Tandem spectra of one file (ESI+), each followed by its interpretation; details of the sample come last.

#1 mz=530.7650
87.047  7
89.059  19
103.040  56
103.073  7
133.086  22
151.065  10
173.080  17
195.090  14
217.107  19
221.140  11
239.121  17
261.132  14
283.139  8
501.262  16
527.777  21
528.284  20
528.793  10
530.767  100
By mass alone: 133.086 C6H13O3+, 103.040 C4H7O3+, 89.059 C4H9O2+. Eluted at 3.5 min.

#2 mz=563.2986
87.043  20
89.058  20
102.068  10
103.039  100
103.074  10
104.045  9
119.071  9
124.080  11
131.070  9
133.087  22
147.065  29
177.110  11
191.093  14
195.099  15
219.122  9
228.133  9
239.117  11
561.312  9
By mass alone: 119.071 C5H11O3+, 103.039 C4H7O3+, 87.043 C4H7O2+. Eluted at 3.6 min.

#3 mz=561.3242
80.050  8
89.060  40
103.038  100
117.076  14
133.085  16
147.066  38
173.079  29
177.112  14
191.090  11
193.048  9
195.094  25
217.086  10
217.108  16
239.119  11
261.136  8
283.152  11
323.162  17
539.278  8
By mass alone: 103.038 C4H7O3+, 89.060 C4H9O2+, 80.050 C5H6N+. Eluted at 3.6 min.

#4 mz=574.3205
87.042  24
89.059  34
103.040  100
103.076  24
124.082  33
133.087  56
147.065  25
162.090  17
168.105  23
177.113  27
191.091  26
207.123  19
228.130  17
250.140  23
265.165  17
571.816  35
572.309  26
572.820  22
Ion formula probably C28H48NO11+. This spectrum alone may not be enough to confirm it. Eluted at 3.6 min.
Assigned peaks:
  89.059: C4H9O2+
  103.040: C4H7O3+
  103.076: C5H11O2+
  147.065: C6H11O4+
  162.090: C10H12NO+
  177.113: C8H17O4+
  191.091: C8H15O5+
  207.123: C9H19O5+
  265.165: C12H25O6+

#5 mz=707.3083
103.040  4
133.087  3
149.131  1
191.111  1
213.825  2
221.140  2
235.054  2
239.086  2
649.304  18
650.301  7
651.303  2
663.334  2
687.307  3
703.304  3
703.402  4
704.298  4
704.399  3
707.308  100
By mass alone: 103.040 C4H7O3+. Eluted at 3.1 min.

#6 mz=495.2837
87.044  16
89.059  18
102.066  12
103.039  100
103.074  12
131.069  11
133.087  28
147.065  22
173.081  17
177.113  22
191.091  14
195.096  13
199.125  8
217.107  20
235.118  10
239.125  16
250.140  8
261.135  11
By mass alone: 103.039 C4H7O3+, 87.044 C4H7O2+. Eluted at 3.4 min.

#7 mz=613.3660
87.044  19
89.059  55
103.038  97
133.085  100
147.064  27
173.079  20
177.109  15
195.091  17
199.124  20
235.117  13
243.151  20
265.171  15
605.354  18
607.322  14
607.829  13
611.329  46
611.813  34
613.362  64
By mass alone: 103.038 C4H7O3+, 89.059 C4H9O2+, 87.044 C4H7O2+. Eluted at 3.6 min.

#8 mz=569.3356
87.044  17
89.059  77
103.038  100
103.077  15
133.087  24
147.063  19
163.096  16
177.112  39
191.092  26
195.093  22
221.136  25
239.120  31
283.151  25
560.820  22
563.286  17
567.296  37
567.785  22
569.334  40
By mass alone: 103.038 C4H7O3+, 89.059 C4H9O2+, 87.044 C4H7O2+. Eluted at 3.6 min.

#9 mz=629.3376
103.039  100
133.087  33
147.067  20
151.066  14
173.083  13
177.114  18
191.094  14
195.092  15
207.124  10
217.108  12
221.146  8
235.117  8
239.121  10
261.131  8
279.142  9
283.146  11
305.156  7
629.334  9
By mass alone: 103.039 C4H7O3+. Eluted at 3.6 min.

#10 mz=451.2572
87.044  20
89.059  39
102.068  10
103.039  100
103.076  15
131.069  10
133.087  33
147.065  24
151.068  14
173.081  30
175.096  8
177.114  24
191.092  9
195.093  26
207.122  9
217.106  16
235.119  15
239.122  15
By mass alone: 103.076 C5H11O2+, 103.039 C4H7O3+, 89.059 C4H9O2+, 87.044 C4H7O2+. Eluted at 3.3 min.

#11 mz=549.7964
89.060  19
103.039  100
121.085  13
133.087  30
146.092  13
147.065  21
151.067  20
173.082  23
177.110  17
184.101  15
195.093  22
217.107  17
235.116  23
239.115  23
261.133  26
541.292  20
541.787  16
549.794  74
By mass alone: 103.039 C4H7O3+, 89.060 C4H9O2+. Eluted at 3.5 min.

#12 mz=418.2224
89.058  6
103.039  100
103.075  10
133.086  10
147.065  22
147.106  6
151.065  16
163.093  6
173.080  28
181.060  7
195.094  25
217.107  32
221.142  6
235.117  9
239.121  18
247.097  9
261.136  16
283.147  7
By mass alone: 133.086 C6H13O3+, 103.039 C4H7O3+. Eluted at 3.3 min.

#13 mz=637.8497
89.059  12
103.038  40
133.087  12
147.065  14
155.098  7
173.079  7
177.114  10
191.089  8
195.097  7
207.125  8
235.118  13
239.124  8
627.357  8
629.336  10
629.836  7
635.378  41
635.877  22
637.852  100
By mass alone: 103.038 C4H7O3+, 89.059 C4H9O2+. Eluted at 3.7 min.

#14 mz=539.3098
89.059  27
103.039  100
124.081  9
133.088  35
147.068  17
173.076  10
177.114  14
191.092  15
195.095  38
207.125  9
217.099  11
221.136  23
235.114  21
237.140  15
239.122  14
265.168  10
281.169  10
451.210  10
By mass alone: 103.039 C4H7O3+, 89.059 C4H9O2+. Eluted at 3.5 min.

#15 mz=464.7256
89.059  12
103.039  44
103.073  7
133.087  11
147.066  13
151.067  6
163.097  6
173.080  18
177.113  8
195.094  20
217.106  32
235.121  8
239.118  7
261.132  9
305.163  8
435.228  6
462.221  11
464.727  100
By mass alone: 103.039 C4H7O3+, 89.059 C4H9O2+. Eluted at 3.4 min.

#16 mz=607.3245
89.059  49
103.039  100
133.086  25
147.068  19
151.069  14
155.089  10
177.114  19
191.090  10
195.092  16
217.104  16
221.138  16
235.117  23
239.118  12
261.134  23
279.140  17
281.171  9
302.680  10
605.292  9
By mass alone: 133.086 C6H13O3+, 103.039 C4H7O3+, 89.059 C4H9O2+. Eluted at 3.6 min.

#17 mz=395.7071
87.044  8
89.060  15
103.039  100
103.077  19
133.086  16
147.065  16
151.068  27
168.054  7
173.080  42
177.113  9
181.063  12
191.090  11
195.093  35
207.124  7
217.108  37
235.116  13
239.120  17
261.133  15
By mass alone: 103.039 C4H7O3+, 89.060 C4H9O2+, 87.044 C4H7O2+. Eluted at 3.2 min.

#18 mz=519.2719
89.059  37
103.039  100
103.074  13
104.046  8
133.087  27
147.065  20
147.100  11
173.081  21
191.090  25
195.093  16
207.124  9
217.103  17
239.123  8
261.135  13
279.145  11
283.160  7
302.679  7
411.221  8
By mass alone: 103.039 C4H7O3+, 89.059 C4H9O2+. Eluted at 3.5 min.

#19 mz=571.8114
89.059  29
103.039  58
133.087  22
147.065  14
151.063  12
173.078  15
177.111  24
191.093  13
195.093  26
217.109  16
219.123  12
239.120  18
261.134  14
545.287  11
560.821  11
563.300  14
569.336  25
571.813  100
By mass alone: 103.039 C4H7O3+, 89.059 C4H9O2+. Eluted at 3.6 min.

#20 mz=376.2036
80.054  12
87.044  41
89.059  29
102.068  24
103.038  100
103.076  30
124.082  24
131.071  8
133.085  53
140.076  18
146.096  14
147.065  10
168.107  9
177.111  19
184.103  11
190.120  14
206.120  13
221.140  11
Likely magnesium adduct ion: MgC13H33N2O7Na+. Eluted at 3.2 min.

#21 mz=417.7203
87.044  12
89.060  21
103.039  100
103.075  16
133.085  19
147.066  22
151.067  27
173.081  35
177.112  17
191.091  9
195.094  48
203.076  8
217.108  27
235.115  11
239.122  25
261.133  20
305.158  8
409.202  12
By mass alone: 103.039 C4H7O3+, 89.060 C4H9O2+, 87.044 C4H7O2+. Eluted at 3.2 min.

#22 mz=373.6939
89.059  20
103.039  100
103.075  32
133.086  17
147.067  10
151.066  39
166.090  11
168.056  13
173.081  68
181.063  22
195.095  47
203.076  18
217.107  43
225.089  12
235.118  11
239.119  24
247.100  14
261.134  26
By mass alone: 103.039 C4H7O3+, 89.059 C4H9O2+. Eluted at 3.1 min.

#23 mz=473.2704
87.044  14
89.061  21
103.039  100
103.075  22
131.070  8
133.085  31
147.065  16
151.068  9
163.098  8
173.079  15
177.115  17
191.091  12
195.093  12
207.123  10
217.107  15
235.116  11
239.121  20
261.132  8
Ion formula probably C20H37N6O7+. This spectrum alone may not be enough to confirm it. Eluted at 3.4 min.
Assigned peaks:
  87.044: C4H7O2+
  89.061: C4H9O2+
  103.039: C4H7O3+
  103.075: C5H11O2+
  131.070: C6H11O3+
  133.085: C6H13O3+
  147.065: C6H11O4+
  163.098: C8H11N4+
  177.115: C11H15NO+•
  191.091: C8H15O5+

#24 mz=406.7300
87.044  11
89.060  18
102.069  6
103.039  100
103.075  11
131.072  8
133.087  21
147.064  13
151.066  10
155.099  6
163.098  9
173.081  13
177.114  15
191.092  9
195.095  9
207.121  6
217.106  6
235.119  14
By mass alone: 103.039 C4H7O3+, 89.060 C4H9O2+, 87.044 C4H7O2+. Eluted at 3.3 min.

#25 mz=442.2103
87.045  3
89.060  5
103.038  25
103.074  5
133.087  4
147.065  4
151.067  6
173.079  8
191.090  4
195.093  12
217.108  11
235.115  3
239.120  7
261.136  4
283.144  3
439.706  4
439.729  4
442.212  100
By mass alone: 133.087 C6H13O3+, 103.038 C4H7O3+, 89.060 C4H9O2+. Eluted at 3.3 min.

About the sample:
Sample origin: Homo sapiens
MS platform: maXis impact HD
Run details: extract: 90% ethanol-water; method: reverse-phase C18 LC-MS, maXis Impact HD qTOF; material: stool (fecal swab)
Project: American Gut Phase 1 - Metabolomics
